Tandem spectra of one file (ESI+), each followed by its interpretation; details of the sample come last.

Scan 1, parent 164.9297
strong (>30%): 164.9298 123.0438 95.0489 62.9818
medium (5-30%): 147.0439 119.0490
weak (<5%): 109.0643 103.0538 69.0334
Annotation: Not annotated. Retention 64 s.

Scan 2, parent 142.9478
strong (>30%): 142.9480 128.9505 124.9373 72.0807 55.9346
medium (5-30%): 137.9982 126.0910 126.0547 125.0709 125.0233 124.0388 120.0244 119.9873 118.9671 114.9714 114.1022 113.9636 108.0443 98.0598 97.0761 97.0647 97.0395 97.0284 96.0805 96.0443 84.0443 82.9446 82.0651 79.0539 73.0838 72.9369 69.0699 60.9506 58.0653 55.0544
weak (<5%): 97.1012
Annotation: Losses from the precursor: H2O to 124.9373. Retention 64 s.

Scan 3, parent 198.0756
strong (>30%): 198.0743 [C9H12NO4+ (precursor)] 180.0644 [C9H10NO3+ loss of H2O] 162.0547 [C9H8NO2+ loss of 2 H2O] 152.0808 134.0599 [C8H8NO+ loss of CH2O2 + H2O] 112.0391 [C5H6NO2+ loss of C4H6O2] 110.0711 87.0439 [C4H7O2+]
medium (5-30%): 170.0812 [C8H12NO3+ loss of CO] 156.0765 154.0497 [C7H8NO3+ loss of C2H4O] 152.0694 [C8H10NO2+ loss of CH2O2] 138.0652 138.0540 [C7H8NO2+ loss of C2H4O2] 136.0390 [C7H6NO2+ loss of C2H6O2] 126.0547 [C6H8NO2+ loss of C3H4O2] 96.0444 [C5H6NO+] 85.0757
weak (<5%): 136.0750 [C8H10NO+ loss of CH2O3] 124.0755 [C7H10NO+ loss of C2H2O3] 114.0904 [C6H12NO+ loss of C3O3] 114.0655 108.0441 [C6H6NO+ loss of C3H6O3] 106.0645 [C7H8N+ loss of C2H4O4] 95.0604 83.0597 82.0645 [C5H8N+] 80.9473 79.0537 [C6H7+] 72.0804 70.0648 [C4H8N+] 68.0492 [C4H6N+]
Annotation: Composition C9H12NO4+; not identified further. Possibly formed in the source. Retention 64 s.

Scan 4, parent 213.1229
strong (>30%): 213.1228 [C10H17N2O3+ (precursor)] 70.0650 [C4H8N+]
medium (5-30%): 116.0704 [C5H10NO2+ loss of C5H7NO]
Annotation: Likely Pro-Pro, O=C(O)C1CCCN1C(=O)C1CCCN1 or a close isomer (C10H16N2O3, [M+H]+). Retention 65 s.
Possible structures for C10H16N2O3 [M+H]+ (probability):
  Pro-Pro, O=C(O)C1CCCN1C(=O)C1CCCN1 0.74
  something else 0.26

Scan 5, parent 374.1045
strong (>30%): 374.1030 [C13H21NNaO10+ (precursor)] 356.0941 [C13H19NNaO9+ loss of H2O]
medium (5-30%): 338.0818 314.0826 294.0933 [C12H17NNaO6+ loss of CH4O4] 268.0779 [C10H15NNaO6+] 253.0670 [C10H14NaO6+] 185.0410 [C6H10NaO5+] 129.1021 86.0960 [C5H12N+] 84.0806 [C5H10N+] 84.0441 [C4H6NO+] 70.0649 [C4H8N+]
weak (<5%): 356.1351 284.1097 270.0934 193.0651 176.0303 143.0818 116.0704 115.0860 80.9475 72.0805
Annotation: Likely formula C13H21NO10 ([M+Na]+, ion C13H21NNaO10+). Retention 65 s.
Possible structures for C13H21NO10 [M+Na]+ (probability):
  N-Acetyl-9-O-acetylneuraminic acid, CC(=O)NC1C(O)CC(O)(C(=O)O)OC1C(O)C(O)COC(C)=O 0.27
  CC(=O)NC1C(C(O)C(O)CO)OC(O)(C(=O)O)CC1(O)C(C)=O 0.12
  CC(=O)NC1C(O)CC(O)(C(=O)O)OC1C(O)C(O)C(O)C(C)=O 0.09
  CC(=O)NC1C(O)CC(O)(C(=O)O)OC1C(O)C(CO)OC(C)=O 0.07
  CC(=O)N(C(C)=O)C1C(O)CC(O)(C(=O)O)OC1C(O)C(O)CO 0.06
  something else 0.39

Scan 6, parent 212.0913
strong (>30%): 212.0901 [C10H14NO4+ (precursor)] 194.0807 [C10H12NO3+ loss of H2O]
medium (5-30%): 188.9240 176.0700 [C10H10NO2+ loss of 2 H2O] 168.0650 [C8H10NO3+ loss of C2H4O] 166.0851 [C9H12NO2+ loss of CH2O2] 152.0696 [C8H10NO2+ loss of C2H4O2] 152.0559 150.0547 [C8H8NO2+ loss of C2H6O2] 148.0753 [C9H10NO+ loss of CH2O2 + H2O] 134.0599 [C8H8NO+ loss of C2H6O3] 126.0547 [C6H8NO2+ loss of C4H6O2] 122.0593 [C7H8NO+ loss of C3H6O3] 110.0599 [C6H8NO+] 108.0440 [C6H6NO+] 96.0442 [C5H6NO+] 87.0439 [C4H7O2+] 70.0650 [C4H8N+]
weak (<5%): 194.0430 193.9285 166.0971 152.0813 140.0703 [C7H10NO2+ loss of C3H4O2] 140.0155 138.0542 [C7H8NO2+ loss of C3H6O2] 136.0749 [C8H10NO+ loss of C2H4O3] 127.0857 125.0701 124.0750 [C7H10NO+ loss of C3H4O3] 123.0673 109.0754 97.0278 [C5H5O2+] 94.0649 [C6H8N+] 82.0648 [C5H8N+] 69.0332 [C4H5O+] 55.0178 [C3H3O+]
Annotation: Likely formula C10H13NO4 ([M+H]+, ion C10H14NO4+). Retention 65 s.
Possible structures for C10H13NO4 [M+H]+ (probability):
  4-[2-formyl-5-(hydroxymethyl)pyrrol-1-yl]butanoic acid, O=Cc1ccc(CO)n1CCCC(=O)O 0.30
  something else 0.70

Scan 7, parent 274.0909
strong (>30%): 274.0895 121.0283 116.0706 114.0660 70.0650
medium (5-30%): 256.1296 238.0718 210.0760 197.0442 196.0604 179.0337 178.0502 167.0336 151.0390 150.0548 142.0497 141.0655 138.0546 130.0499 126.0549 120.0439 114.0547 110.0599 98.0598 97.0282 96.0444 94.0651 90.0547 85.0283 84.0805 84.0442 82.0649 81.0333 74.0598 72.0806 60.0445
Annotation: Losses from the precursor: CH2O2 + H2O to 210.0760, C5H8O4 to 142.0497, C6H8O6 to 98.0598. Low-mass fragments fit 142.0497 C6H8NO3+, 141.0655 C6H9N2O2+, 138.0546 C7H8NO2+, 130.0499 C5H8NO3+, 126.0549 C6H8NO2+, 116.0706 C5H10NO2+, 114.0660 C4H8N3O+, 114.0547 C5H8NO2+, 110.0599 C6H8NO+, 98.0598 C5H8NO+, 97.0282 C5H5O2+, 96.0444 C5H6NO+, 94.0651 C6H8N+, 90.0547 C3H8NO2+, 85.0283 C4H5O2+, 84.0805 C5H10N+, 84.0442 C4H6NO+, 82.0649 C5H8N+, 81.0333 C5H5O+, 74.0598 C3H8NO+, 72.0806 C4H10N+, 70.0650 C4H8N+, 60.0445 C2H6NO+. Retention 65 s.

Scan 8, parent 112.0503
strong (>30%): 112.0503 [C4H6N3O+ (precursor)]
medium (5-30%): 95.0238 [C4H3N2O+ loss of NH3]
weak (<5%): 98.0071 94.0399 [C4H4N3+ loss of H2O] 84.0805 70.9417 70.0650 69.0447 [C3H5N2+ loss of HNCO]
Annotation: [M+H]+ of C4H5N3O; best candidate, uncertain: Cytosine, N=c1ccnc(O)[nH]1. Retention 66 s.
Possible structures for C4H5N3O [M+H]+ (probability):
  Cytosine, N=c1ccnc(O)[nH]1 0.54
  something else 0.46

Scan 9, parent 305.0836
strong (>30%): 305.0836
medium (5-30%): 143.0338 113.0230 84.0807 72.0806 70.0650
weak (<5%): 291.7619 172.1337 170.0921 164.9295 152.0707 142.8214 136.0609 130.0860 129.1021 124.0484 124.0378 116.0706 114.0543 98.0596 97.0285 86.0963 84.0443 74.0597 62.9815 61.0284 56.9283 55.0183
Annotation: Low-mass fragments fit 170.0921 C7H12N3O2+, 143.0338 C6H7O4+, 130.0860 C6H12NO2+, 114.0543 C5H8NO2+, 113.0230 C5H5O3+, 98.0596 C5H8NO+, 97.0285 C5H5O2+, 86.0963 C5H12N+, 84.0807 C5H10N+, 84.0443 C4H6NO+, 74.0597 C3H8NO+, 72.0806 C4H10N+, 70.0650 C4H8N+, 61.0284 C2H5O2+, 55.0183 C3H3O+. Retention 66 s.

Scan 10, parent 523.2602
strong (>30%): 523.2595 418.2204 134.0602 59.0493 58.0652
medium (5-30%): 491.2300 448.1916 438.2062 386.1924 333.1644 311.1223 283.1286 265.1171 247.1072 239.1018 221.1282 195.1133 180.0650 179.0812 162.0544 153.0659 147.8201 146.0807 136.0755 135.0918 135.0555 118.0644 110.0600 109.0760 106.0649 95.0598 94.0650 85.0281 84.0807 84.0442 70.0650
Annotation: Low-mass fragments fit 153.0659 C7H9N2O2+, 146.0807 C6H12NO3+, 136.0755 C8H10NO+, 135.0918 C8H11N2+, 118.0644 C8H8N+, 110.0600 C6H8NO+, 109.0760 C6H9N2+, 106.0649 C7H8N+, 95.0598 C5H7N2+, 94.0650 C6H8N+, 85.0281 C4H5O2+, 84.0807 C5H10N+, 84.0442 C4H6NO+, 70.0650 C4H8N+, 59.0493 C3H7O+, 58.0652 C3H8N+. Formula candidates: C21H39N4O11+ (score 0.16, explains 96%). Retention 66 s.

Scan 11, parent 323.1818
strong (>30%): 127.0865 [C6H11N2O+] 60.0557
medium (5-30%): 305.1121 264.1337 [C13H18N3O3+ loss of CH5N3] 238.1542 [C12H20N3O2+ loss of C2H3N3O] 173.0706 [C10H9N2O+] 150.0546 [C8H8NO2+] 84.0807 [C5H10N+] 81.0335 [C5H5O+] 58.0653 [C3H8N+]
weak (<5%): 219.0752 136.0617 113.0231 [C5H5O3+] 72.0807 70.0650
Annotation: Ion formula probably C14H23N6O3+. Retention 67 s.

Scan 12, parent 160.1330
strong (>30%): 160.1328 [C8H18NO2+ (precursor)] 142.0860 113.9635 101.0595 [C5H9O2+ loss of C3H9N] 100.0755 [C5H10NO+ loss of C3H8O] 98.0599 [C5H8NO+ loss of C3H10O] 55.0544 [C4H7+]
medium (5-30%): 131.9741 124.0756 118.0860 [C5H12NO2+ loss of C3H6] 114.0912 [C6H12NO+ loss of C2H6O] 114.0548 112.0754 [C6H10NO+ loss of C2H8O] 96.0806 [C6H10N+ loss of C2H8O2] 90.9475 86.0598 [C4H8NO+ loss of C4H10O] 83.0489 [C5H7O+ loss of C3H11NO] 82.0649 [C5H8N+ loss of C3H10O2] 72.9370 70.0651 [C4H8N+ loss of C4H10O2] 69.0334 [C4H5O+ loss of C4H13NO] 60.0809 [C3H10N+] 60.0557 59.0493 [C3H7O+] 56.9423
weak (<5%): 86.0961 72.0806 57.0337 [C3H5O+] 56.0495
Annotation: Composition C8H18NO2+; not identified further. Retention 69 s.

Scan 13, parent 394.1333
strong (>30%): 376.1216 358.1116 [C15H20NO9+ loss of 2 H2O] 238.0700 196.0603 [C9H10NO4+] 179.0335 [C9H7O4+] 178.0494 [C9H8NO3+] 151.0388 [C8H7O3+] 150.0544 [C8H8NO2+]
medium (5-30%): 334.1106 316.1018 [C13H18NO8+ loss of C2H6O3] 298.0914 [C13H16NO7+ loss of C2H8O4] 256.0810 [C11H14NO6+] 214.0701 [C9H12NO5+] 197.0442 [C9H9O5+] 182.0448 [C8H8NO4+] 168.0653 [C8H10NO3+] 160.0390 [C9H6NO2+] 136.0391 [C7H6NO2+] 134.0598 [C8H8NO+] 132.1016 [C6H14NO2+] 132.0440 [C8H6NO+] 123.0440 [C7H7O2+] 122.0599 [C7H8NO+] 106.0647 [C7H8N+] 98.0600 [C5H8NO+] 96.0442 [C5H6NO+] 95.0488 [C6H7O+] 86.0962 [C5H12N+] 85.0282 [C4H5O2+] 84.0807 [C5H10N+] 84.0443 [C4H6NO+] 81.0333 [C5H5O+] 80.0493 [C5H6N+] 79.0540 [C6H7+] 69.0334 [C4H5O+] 60.0445 [C2H6NO+]
Annotation: [M+H]+ of C15H23NO11; a weak lead is CC(=O)NC1C(O)CC(O)(C(=O)O)OC1C(OC(C)=O)C(O)COC(C)=O or something close to it. Retention 69 s.
Possible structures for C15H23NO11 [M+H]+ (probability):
  CC(=O)NC1C(O)CC(O)(C(=O)O)OC1C(OC(C)=O)C(O)COC(C)=O 0.20
  CC(=O)NC1C(O)CC(O)(C(=O)O)OC1C(O)C(COC(C)=O)OC(C)=O 0.14
  CC(=O)NC(C(O)CC(=O)C(=O)O)C(O)C(OC(C)=O)C(O)COC(C)=O 0.06
  CC(=O)NC(C(O)CC(=O)C(=O)O)C(O)C(O)C(COC(C)=O)OC(C)=O 0.04
  something else 0.56

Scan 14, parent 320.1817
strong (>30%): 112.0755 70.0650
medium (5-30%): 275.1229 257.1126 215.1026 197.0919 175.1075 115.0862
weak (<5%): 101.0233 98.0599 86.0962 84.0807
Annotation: Low-mass fragments fit 115.0862 C5H11N2O+, 112.0755 C6H10NO+, 70.0650 C4H8N+. Retention 70 s.

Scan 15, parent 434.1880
strong (>30%): 434.1877 [C17H32N5O4S2+ (precursor)]
medium (5-30%): 201.0688 169.0968 [C8H13N2O2+] 159.0583 [C6H11N2OS+] 127.0863 [C6H11N2O+] 112.1118 [C7H14N+] 112.0391 [C5H6NO2+] 107.9932 [C2H6NS2+] 84.0806 [C5H10N+] 72.0807 [C4H10N+] 70.0651 [C4H8N+]
weak (<5%): 416.1788 [C17H30N5O3S2+ loss of H2O] 392.1772 [C15H30N5O3S2+ loss of C2H2O] 323.1566 [C12H27N4O2S2+] 306.1302 [C12H24N3O2S2+] 272.1419 [C12H22N3O2S+] 257.1967 [C12H25N4O2+] 240.1715 235.0568 198.1600 [C10H20N3O+] 183.1124 [C9H15N2O2+] 153.1021 [C8H13N2O+] 151.0862 [C8H11N2O+] 150.0040 146.0266 [C5H8NO2S+] 144.0111 [C5H6NO2S+] 129.1382 [C7H17N2+] 111.0552 [C5H7N2O+] 110.0962 [C7H12N+] 99.0913 [C5H11N2+] 99.0551 [C4H7N2O+] 98.0961 [C6H12N+] 84.0442 [C4H6NO+] 74.0057 [C2H4NS+] 68.0494 [C4H6N+] 58.0652 [C3H8N+]
Annotation: Likely formula C17H31N5O4S2 ([M+H]+, ion C17H32N5O4S2+). Class: Carboxylic acids and derivatives. Retention 72 s.

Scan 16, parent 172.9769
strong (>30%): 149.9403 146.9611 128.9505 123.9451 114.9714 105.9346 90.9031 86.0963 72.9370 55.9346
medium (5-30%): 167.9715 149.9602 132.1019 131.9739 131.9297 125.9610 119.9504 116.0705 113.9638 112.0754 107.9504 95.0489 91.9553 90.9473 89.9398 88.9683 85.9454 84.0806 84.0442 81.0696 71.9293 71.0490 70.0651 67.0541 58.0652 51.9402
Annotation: Reads as inorganic or metal-containing ion. Retention 74 s.

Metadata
Source: Mus musculus
Acquired on: Q Exactive
Extract: 70% methanol
Genotype: heterozygous Baat knockout
Material: feces
Title: BAAT knockout mouse metabolome
